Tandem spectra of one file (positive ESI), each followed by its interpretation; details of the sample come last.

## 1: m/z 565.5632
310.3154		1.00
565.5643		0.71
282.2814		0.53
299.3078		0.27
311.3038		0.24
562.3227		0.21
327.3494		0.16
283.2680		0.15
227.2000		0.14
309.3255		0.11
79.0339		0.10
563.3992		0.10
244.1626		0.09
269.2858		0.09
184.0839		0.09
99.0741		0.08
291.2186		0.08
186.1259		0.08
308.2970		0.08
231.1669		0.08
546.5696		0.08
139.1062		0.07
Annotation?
Ion formula probably C36H73N2O2+. A better scan would help confirm this. Retention 530 s.

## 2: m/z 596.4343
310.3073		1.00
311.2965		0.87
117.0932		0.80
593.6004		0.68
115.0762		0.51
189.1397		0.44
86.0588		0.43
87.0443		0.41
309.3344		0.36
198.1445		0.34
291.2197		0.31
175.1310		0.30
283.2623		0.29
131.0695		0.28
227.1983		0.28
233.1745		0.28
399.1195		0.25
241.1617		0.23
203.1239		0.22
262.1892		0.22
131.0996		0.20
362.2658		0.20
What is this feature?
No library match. Formula: undetermined. Fragments with one fitting formula: 87.0443 C4H7O2+. Retention 530 s.

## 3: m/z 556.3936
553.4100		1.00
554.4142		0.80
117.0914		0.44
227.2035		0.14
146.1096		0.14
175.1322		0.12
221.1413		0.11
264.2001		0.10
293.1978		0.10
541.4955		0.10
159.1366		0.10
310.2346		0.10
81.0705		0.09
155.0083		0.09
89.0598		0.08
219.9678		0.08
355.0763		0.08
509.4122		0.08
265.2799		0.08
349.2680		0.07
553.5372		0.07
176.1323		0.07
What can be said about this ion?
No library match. Formula: undetermined. Fragments with one fitting formula: 117.0914 C6H13O2+, 89.0598 C4H9O2+, 81.0705 C6H9+. Retention 531 s.

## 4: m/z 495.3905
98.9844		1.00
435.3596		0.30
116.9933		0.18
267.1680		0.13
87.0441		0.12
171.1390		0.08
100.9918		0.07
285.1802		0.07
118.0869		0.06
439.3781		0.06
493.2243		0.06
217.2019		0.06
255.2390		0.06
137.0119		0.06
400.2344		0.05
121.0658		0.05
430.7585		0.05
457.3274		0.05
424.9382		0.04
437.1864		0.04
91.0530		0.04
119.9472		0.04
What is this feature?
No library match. Formula: undetermined. Fragments with one fitting formula: 118.0869 C5H12NO2+, 87.0441 C4H7O2+. Retention 534 s.

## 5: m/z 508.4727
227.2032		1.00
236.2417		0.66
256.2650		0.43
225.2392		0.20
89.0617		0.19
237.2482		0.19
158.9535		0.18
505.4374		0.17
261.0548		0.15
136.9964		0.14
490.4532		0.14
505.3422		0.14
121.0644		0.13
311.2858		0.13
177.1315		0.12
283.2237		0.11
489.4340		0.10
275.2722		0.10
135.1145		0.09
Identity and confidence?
Composition C32H62NO3+; not identified further. A better scan would help confirm this. Retention 538 s.

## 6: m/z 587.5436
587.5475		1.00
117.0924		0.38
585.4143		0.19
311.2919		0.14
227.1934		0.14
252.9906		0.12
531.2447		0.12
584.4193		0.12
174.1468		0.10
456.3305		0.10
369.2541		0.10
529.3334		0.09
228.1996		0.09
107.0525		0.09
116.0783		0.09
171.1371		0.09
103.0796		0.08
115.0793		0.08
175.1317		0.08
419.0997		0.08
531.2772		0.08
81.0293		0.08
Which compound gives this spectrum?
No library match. Formula: undetermined. Retention 540 s.

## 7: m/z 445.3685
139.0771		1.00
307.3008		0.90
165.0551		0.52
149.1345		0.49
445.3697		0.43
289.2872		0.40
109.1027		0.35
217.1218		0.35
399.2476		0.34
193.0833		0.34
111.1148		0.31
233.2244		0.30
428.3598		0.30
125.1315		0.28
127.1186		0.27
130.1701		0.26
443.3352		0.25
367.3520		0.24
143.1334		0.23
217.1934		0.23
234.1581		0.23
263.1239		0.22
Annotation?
Ion formula probably C29H49O3+. Retention 541 s.

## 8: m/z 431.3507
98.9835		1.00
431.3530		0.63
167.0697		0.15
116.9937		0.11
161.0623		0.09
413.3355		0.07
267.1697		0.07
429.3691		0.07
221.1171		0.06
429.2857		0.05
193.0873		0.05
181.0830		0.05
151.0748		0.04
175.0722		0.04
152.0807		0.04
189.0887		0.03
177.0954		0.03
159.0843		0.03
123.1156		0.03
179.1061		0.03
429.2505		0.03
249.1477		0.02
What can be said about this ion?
Ion formula probably C28H47O3+. A better scan would help confirm this. Much of the strong signal is not assigned to this ion. Retention 544 s.

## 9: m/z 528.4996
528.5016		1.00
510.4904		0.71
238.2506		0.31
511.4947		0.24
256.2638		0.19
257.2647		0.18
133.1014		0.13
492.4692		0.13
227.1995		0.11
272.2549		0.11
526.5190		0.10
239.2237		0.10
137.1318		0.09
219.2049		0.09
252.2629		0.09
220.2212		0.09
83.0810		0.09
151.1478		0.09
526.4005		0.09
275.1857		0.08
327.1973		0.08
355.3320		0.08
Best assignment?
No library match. Formula: undetermined. Neutral losses: H2O to 510.4904. Fragments with one fitting formula: 151.1478 C11H19+, 137.1318 C10H17+. Retention 548 s.

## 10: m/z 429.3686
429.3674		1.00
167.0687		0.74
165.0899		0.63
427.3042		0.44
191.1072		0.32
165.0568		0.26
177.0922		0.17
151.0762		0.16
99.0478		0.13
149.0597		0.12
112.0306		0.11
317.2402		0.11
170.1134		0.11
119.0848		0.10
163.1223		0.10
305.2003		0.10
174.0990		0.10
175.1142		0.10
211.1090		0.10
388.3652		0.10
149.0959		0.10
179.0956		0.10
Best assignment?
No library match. Formula: undetermined. Fragments with one fitting formula: 163.1223 C10H15N2+, 119.0848 C9H11+. Retention 549 s.

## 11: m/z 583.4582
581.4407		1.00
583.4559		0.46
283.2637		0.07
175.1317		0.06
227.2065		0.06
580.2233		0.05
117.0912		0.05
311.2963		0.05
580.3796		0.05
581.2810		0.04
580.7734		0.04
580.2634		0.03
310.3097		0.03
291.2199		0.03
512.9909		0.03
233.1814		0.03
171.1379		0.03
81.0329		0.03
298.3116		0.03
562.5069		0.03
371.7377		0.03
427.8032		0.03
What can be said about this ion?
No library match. Formula candidates: C35H59N4O3+, score 0.18. Retention 550 s.

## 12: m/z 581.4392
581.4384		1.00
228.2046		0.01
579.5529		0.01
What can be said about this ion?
Ion formula probably C32H62NaO7+. This ion alone may not settle the call. Retention 553 s.

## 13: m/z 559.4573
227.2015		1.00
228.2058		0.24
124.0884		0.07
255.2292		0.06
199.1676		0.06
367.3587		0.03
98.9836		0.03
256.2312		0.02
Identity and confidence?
C32H63O7+; most likely C32H62O7 as [M+H]+. No structure assigned. A better scan would help confirm this. Retention 553 s.
Possible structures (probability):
  CCCCCCCCCCCC(=O)OCCOCCOCCOCCOC(=O)CCCCCCCCCCC as [M+H]+, p=0.45
  CCCCCCCCCCCC(=O)OCCOCCOCCOCCOCCOCCOCCCCCCCC as [M+H-H2O]+, p=0.07
  something else, p=0.48
Peak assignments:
  m/z 199.1676 C12H23O2+
  m/z 227.2015 C14H27O2+

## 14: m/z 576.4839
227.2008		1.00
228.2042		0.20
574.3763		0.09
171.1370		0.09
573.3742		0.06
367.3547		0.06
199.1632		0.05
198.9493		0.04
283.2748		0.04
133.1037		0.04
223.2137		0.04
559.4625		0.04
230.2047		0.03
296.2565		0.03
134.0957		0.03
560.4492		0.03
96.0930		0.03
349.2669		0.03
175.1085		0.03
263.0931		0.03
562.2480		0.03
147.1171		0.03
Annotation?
Ion formula probably C32H66NO7+. This ion alone may not settle the call. Retention 554 s.
Peak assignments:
  m/z 171.1370 C10H19O2+
  m/z 227.2008 C14H27O2+
  m/z 367.3547 C24H47O2+

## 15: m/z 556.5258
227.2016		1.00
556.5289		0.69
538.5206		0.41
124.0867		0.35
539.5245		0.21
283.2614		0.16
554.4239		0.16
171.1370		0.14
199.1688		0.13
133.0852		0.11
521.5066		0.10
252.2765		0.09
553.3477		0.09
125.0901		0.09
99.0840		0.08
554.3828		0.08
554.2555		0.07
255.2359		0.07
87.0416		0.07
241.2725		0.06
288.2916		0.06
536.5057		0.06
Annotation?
Composition C34H70NO4+; not identified further. A better scan would help confirm this. Retention 556 s.

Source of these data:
Species: Homo sapiens
Instrument: maXis impact HD
Extract: 90% ethanol-water
Material: stool (fecal swab)
Method: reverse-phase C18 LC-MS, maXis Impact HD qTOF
Project: American Gut Phase 1 - Metabolomics
